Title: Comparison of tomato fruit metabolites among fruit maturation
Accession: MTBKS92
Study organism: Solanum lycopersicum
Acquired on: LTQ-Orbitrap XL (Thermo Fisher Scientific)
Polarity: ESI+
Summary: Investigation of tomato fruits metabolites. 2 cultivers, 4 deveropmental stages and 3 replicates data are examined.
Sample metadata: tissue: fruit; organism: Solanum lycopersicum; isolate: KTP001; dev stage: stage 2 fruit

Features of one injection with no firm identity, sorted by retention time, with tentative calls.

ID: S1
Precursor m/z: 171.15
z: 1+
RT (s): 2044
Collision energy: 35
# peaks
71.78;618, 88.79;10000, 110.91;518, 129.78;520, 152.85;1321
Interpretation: Ion formula probably C9H19N2O+. The call may need more than this one scan.

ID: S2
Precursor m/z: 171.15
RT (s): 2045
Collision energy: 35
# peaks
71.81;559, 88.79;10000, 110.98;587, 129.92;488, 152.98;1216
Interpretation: Ion formula probably C9H19N2O+. The call may need more than this one scan.

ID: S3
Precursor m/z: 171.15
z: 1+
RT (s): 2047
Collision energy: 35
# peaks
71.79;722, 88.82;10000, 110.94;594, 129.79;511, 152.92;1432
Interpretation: Ion formula probably C9H19N2O+. The call may need more than this one scan.

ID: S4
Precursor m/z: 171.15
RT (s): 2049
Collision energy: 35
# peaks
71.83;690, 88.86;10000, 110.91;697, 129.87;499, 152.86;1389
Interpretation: Ion formula probably C9H19N2O+. The call may need more than this one scan.

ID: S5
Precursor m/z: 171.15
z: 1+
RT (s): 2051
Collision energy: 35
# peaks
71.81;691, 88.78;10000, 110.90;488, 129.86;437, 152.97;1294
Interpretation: Ion formula probably C9H19N2O+. The call may need more than this one scan.

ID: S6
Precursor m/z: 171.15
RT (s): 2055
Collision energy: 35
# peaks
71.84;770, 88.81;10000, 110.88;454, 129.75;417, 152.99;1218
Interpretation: Ion formula probably C9H19N2O+. The call may need more than this one scan.

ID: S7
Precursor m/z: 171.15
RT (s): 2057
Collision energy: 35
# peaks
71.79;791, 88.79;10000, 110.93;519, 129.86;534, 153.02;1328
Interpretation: Ion formula probably C9H19N2O+. The call may need more than this one scan.

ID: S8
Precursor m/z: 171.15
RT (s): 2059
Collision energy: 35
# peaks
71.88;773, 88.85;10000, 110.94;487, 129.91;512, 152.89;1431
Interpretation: Ion formula probably C9H19N2O+. The call may need more than this one scan.

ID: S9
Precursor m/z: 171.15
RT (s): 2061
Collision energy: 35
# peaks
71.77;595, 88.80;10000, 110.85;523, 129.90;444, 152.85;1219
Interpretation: Ion formula probably C9H19N2O+. The call may need more than this one scan.

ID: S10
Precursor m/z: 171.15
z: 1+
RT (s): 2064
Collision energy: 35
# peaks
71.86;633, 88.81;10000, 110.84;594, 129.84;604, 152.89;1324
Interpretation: Ion formula probably C9H19N2O+. The call may need more than this one scan.

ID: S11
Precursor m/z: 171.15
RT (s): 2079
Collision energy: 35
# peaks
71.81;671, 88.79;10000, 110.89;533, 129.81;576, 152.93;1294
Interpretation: Ion formula probably C9H19N2O+. The call may need more than this one scan.

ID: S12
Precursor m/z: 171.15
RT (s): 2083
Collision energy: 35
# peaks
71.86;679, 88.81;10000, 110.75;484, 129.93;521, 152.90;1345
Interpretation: Ion formula probably C9H19N2O+. The call may need more than this one scan.

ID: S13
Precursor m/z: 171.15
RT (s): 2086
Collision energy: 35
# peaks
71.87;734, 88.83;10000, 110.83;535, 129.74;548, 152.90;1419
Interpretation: Ion formula probably C9H19N2O+. The call may need more than this one scan.

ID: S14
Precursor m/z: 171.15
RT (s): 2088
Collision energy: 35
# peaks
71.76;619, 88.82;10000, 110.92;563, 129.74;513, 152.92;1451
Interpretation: Ion formula probably C9H19N2O+. The call may need more than this one scan.

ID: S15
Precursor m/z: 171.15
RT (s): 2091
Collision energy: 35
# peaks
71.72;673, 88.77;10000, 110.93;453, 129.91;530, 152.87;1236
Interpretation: Ion formula probably C9H19N2O+. The call may need more than this one scan.

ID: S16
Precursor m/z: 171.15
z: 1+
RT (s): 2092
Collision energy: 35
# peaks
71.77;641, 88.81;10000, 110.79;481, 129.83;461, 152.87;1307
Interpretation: Ion formula probably C9H19N2O+. The call may need more than this one scan.

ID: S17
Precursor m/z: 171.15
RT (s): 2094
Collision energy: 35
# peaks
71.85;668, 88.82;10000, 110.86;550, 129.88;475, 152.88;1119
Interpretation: Ion formula probably C9H19N2O+. The call may need more than this one scan.

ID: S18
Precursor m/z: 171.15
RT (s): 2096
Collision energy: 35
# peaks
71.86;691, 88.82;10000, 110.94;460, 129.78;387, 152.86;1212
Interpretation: Ion formula probably C9H19N2O+. The call may need more than this one scan.

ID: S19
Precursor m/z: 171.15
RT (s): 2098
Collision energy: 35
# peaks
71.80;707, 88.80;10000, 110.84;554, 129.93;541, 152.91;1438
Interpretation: Ion formula probably C9H19N2O+. The call may need more than this one scan.

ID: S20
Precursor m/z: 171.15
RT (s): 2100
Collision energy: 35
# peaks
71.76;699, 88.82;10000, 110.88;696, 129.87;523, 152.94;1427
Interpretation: Ion formula probably C9H19N2O+. The call may need more than this one scan.

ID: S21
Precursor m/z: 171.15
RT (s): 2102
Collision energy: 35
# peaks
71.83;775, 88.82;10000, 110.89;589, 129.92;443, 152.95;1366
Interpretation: Ion formula probably C9H19N2O+. The call may need more than this one scan.

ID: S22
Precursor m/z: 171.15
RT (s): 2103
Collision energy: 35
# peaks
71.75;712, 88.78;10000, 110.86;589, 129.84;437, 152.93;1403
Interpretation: Ion formula probably C9H19N2O+. The call may need more than this one scan.

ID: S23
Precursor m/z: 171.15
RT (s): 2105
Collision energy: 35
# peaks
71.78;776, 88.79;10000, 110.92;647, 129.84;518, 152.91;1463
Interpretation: Ion formula probably C9H19N2O+. The call may need more than this one scan.

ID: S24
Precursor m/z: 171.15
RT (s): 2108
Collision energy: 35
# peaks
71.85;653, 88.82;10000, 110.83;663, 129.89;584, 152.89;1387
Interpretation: Ion formula probably C9H19N2O+. The call may need more than this one scan.

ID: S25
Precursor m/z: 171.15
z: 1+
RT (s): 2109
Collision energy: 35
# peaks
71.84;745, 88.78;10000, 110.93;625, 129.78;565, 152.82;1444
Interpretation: Ion formula probably C9H19N2O+. The call may need more than this one scan.

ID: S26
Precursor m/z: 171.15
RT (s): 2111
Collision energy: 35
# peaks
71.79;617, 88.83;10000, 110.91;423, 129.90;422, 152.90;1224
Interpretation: Ion formula probably C9H19N2O+. The call may need more than this one scan.

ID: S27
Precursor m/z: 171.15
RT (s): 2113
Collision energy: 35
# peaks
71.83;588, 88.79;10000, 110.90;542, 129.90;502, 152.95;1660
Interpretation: Ion formula probably C9H19N2O+. The call may need more than this one scan.

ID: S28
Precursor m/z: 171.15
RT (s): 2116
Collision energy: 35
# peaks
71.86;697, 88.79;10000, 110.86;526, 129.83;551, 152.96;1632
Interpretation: Ion formula probably C9H19N2O+. The call may need more than this one scan.

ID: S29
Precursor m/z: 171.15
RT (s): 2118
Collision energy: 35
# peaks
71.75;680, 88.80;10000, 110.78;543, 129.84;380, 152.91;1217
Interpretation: Ion formula probably C9H19N2O+. The call may need more than this one scan.

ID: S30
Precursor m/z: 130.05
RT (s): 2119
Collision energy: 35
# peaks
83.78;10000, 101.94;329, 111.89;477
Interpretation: Ion formula probably C5H8NO3+. The call may need more than this one scan.

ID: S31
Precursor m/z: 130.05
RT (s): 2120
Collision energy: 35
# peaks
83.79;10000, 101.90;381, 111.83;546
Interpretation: Ion formula probably C5H8NO3+. The call may need more than this one scan.

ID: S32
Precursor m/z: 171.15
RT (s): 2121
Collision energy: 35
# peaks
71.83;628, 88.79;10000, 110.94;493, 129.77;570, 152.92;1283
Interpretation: Ion formula probably C9H19N2O+. The call may need more than this one scan.

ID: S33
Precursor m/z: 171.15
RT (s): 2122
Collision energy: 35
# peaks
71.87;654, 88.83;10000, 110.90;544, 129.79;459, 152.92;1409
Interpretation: Ion formula probably C9H19N2O+. The call may need more than this one scan.

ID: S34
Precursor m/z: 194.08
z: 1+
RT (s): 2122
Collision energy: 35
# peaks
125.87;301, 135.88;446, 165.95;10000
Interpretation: Ion formula probably C10H12NO3+. The call may need more than this one scan.
